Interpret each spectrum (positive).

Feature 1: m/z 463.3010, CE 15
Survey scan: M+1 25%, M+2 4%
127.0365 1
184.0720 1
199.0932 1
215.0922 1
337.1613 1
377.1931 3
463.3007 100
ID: [M+Na]+ of C25H44O6; a weak lead is CCCCCCC(C)(C)c1ccc(OCCOCCOCCOCCOCCO)cc1 or something close to it. Estimated probability 0.50. Retention 562 s.
Peaks:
- 127.0365: C4H8NaO3+
- 184.0720: C9H12O4+•
- 199.0932: C8H16NaO4+
- 215.0922: C10H15O5+
- 337.1613: C16H26NaO6+
- 377.1931: C19H30NaO6+
- 463.3007: precursor
Ranked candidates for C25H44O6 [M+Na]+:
- CCCCCCC(C)(C)c1ccc(OCCOCCOCCOCCOCCO)cc1 28%
- CCC(C)(CC(C)(C)C)c1ccc(OCCOCCOCCOCCOCCO)cc1 (in silico) 4%
- not listed 68%

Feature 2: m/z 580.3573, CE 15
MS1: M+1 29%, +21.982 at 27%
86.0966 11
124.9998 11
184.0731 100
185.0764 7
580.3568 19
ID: C28H55NO9P+; most likely C28H54NO9P as [M+H]+. No structure assigned. Estimated probability 0.93. Retention 552 s.
Peaks:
- 86.0966: C5H12N+
- 124.9998: C2H6O4P+
- 184.0731: C5H15NO4P+
- 580.3568: precursor

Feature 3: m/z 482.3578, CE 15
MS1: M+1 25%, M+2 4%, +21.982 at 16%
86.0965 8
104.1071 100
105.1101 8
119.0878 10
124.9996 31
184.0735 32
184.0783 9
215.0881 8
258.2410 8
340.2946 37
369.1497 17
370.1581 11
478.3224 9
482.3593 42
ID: Probably LPC O-16:0, C24H52NO6P, as [M+H]+. This scan alone may not settle the call. Estimated probability 0.85. Retention 549 s.
Peaks:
- 86.0965: C5H12N+
- 104.1071: C5H14NO+
- 124.9996: C2H6O4P+
- 184.0735: C5H15NO4P+
- 482.3593: precursor

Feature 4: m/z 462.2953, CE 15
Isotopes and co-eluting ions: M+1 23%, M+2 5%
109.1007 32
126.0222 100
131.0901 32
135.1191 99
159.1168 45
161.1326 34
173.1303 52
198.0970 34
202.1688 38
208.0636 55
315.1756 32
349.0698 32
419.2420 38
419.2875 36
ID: Tentative composition C23H45NO6P+. This ion alone may not settle the call. Retention 545 s.

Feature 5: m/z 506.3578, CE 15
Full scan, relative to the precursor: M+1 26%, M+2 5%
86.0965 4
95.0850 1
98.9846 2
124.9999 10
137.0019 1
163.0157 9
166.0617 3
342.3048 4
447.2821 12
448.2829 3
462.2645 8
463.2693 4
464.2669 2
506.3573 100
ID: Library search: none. Formula: undetermined. Retention 575 s.

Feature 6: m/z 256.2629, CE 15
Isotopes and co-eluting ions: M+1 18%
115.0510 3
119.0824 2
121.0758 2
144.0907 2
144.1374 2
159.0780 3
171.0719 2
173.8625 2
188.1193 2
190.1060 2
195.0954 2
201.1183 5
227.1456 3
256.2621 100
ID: The ion is C16H34NO+. This scan alone may not settle the call. Retention 593 s.

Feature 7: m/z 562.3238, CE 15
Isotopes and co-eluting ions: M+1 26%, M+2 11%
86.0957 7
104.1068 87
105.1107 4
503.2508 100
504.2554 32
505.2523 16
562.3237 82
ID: Tentative composition C26H54KNO7P+. This scan alone may not settle the call. Retention 575 s.

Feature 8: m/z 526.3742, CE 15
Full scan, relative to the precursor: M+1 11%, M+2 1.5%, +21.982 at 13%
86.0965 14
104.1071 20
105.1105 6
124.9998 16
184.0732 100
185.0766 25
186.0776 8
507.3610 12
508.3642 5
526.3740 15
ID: Tentative composition C26H55NO7P+. What was isolated is the M+2 isotope of that ion. Estimated probability 0.62. Retention 574 s.

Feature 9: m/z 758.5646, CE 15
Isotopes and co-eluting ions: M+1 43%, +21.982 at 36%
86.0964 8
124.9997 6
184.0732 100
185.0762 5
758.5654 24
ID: A weak lead: PC 34:2, C42H80NO8P, [M+H]+. Estimated probability 0.54. Retention 615 s.
Peaks:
- 86.0964: C5H12N+
- 124.9997: C2H6O4P+
- 184.0732: C5H15NO4P+
- 758.5654: precursor

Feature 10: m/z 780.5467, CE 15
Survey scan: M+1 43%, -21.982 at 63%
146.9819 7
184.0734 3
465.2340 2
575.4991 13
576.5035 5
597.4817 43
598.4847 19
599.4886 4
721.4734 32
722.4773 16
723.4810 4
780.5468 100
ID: A weak lead: PC 34:2, C42H80NO8P, [M+Na]+. Estimated probability 0.60. Retention 620 s.
Peaks:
- 146.9819: C2H5NaO4P+
- 575.4991: C35H68NaO4+
- 780.5468: precursor

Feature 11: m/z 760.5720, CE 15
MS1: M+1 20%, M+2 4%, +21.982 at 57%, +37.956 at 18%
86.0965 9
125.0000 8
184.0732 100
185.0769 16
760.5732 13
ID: Probably PC 34:2, C42H80NO8P, as [M+H]+. What was isolated is the M+2 isotope of that ion. Estimated probability 0.72. Retention 612 s.

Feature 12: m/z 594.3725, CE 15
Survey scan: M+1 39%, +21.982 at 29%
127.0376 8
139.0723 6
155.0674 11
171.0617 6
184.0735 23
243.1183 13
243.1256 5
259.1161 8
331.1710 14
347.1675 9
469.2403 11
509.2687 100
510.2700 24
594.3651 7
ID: The ion is C29H57NO9P+. This scan alone may not settle the call. Some main peaks are unassigned, so the spectrum may be mixed. Retention 558 s.

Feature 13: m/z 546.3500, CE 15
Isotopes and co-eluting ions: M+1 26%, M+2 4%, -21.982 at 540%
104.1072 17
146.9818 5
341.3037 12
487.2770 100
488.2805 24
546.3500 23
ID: A weak lead: LPC 18:0, C26H54NO7P, [M+Na]+. Retention 574 s.

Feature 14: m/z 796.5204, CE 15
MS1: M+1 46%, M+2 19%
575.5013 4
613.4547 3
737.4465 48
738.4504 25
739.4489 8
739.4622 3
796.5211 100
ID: The ion is C42H80KNO8P+. This ion alone may not settle the call. Retention 617 s.

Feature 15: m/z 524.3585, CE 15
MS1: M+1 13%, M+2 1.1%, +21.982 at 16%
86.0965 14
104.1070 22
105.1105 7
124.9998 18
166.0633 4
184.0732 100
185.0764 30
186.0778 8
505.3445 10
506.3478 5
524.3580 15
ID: Tentative composition C26H53NO7P+. What was isolated is the M+2 isotope of that ion. Estimated probability 0.73. Retention 545 s.

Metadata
Mass spectrometer: Waters SYNAPT G2-S
